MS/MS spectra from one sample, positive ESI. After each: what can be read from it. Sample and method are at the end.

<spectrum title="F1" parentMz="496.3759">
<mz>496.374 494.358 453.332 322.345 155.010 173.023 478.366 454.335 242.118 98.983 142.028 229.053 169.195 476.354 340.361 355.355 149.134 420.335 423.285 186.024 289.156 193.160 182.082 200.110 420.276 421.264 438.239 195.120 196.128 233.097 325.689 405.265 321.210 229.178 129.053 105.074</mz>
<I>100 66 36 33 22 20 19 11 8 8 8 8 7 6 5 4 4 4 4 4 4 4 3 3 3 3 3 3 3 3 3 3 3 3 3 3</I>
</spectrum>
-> Composition C25H55NO6P+; not identified further. Class: Glycerophospholipids. tR 570 s.
Peaks: m/z 98.983 H4O4P+ | m/z 155.010 C3H8O5P+ | m/z 169.195 C12H25+ | m/z 182.082 C9H12NO3+ | m/z 322.345 C22H44N+ | m/z 423.285 C21H44O6P+ | m/z 453.332 C23H50O6P+ | m/z 478.366 C25H53NO5P+ | m/z 496.374 C25H55NO6P+ (precursor)

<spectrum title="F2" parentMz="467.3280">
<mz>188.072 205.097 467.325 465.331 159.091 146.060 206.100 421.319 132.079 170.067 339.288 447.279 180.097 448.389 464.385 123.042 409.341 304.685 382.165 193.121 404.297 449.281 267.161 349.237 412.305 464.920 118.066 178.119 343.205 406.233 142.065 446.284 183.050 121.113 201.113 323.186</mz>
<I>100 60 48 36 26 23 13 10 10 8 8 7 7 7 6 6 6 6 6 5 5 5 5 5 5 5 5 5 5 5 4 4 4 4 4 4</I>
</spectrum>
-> Composition C29H43N2O3+; not identified further. tR 570 s.

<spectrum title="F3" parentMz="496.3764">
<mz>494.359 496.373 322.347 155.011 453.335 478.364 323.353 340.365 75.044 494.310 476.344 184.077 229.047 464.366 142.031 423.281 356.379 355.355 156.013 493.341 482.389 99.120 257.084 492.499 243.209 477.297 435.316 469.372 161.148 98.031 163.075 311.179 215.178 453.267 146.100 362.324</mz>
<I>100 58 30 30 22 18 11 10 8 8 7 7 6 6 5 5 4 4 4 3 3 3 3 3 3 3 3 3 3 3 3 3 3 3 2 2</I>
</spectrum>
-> Composition C25H55NO6P+; not identified further. tR 571 s.

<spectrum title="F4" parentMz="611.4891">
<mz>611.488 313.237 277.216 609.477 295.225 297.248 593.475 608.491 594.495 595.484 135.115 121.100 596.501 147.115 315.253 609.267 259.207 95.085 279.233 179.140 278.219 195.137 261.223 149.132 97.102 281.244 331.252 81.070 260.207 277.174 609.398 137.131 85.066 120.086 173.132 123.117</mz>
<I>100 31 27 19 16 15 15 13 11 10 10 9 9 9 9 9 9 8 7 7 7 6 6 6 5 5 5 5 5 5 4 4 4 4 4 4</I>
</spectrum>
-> Best ion formula, uncertain: C36H67O7+. tR 571 s.

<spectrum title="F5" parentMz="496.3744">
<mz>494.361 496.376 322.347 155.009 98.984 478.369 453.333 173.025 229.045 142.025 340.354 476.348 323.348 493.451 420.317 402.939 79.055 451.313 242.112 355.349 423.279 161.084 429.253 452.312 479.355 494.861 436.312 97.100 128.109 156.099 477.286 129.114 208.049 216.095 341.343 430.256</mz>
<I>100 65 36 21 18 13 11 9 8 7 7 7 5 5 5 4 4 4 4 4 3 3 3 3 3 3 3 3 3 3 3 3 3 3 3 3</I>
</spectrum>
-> Composition C25H55NO6P+; not identified further. tR 572 s.

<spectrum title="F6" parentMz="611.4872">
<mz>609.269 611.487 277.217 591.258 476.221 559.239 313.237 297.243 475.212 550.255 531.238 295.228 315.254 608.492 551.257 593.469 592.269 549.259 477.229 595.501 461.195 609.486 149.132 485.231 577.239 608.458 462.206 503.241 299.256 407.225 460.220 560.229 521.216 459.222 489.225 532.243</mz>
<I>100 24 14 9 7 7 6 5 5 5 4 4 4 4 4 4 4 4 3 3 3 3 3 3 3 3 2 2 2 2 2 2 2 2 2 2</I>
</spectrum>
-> Best ion formula, uncertain: C36H67O7+. A better scan would help confirm this. tR 573 s.

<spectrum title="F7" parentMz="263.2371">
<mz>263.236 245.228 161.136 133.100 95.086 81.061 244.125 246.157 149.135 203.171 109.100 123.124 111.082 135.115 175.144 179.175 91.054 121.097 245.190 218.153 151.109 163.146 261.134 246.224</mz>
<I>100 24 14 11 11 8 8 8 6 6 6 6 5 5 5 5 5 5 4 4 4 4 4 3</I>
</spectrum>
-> Composition C18H31O+; not identified further. tR 573 s.

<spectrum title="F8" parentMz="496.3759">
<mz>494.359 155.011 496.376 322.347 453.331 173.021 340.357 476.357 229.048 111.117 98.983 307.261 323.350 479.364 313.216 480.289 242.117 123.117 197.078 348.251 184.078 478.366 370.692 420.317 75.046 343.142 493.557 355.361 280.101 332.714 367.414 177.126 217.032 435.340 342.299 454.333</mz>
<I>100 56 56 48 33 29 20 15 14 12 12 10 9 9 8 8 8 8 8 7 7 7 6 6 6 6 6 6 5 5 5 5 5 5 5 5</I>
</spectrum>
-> Composition C25H55NO6P+; not identified further. tR 573 s.

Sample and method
Source: Mus musculus
MS platform: maXis
Preparation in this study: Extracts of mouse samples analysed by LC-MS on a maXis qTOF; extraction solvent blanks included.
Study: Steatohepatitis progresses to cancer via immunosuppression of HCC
